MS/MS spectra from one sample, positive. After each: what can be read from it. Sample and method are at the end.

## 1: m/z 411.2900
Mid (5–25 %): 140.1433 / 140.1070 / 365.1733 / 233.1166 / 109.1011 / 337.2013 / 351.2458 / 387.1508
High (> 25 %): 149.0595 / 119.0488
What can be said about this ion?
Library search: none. No confident formula. Small ions: 140.1433 C9H18N+, 109.1011 C8H13+. RT 10.9 min.

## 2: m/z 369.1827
Low (≤ 5 %): 327.0771 / 256.1514 / 227.0466 [C12H7N2O3+] / 309.1736 / 327.1830
Mid (5–25 %): 257.0571 [C13H9N2O4+] / 119.0491 [C8H7O+] / 175.0153 / 149.0596 [C9H9O2+]
High (> 25 %): 313.1198 [C17H17N2O4+ (loss of C4H8)]
Identity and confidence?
Best ion formula, uncertain: C21H25N2O4+. RT 11.0 min.

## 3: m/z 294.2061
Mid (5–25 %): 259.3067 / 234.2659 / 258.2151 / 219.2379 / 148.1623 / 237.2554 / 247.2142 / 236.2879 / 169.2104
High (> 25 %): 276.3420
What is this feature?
Best ion formula, uncertain: C17H28NO3+. Much of the strong signal is not assigned to this ion. RT 10.8 min.

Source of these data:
Source: Homo sapiens
Instrument: LTQ Orbitrap Velos
This injection: material: primary human airway epithelial cells; method: lipidomics LC-MS/MS positive mode, HSS T3 column, LTQ Orbitrap Velos; time: 48 h; treatment: icMERS-CoV infection
Title: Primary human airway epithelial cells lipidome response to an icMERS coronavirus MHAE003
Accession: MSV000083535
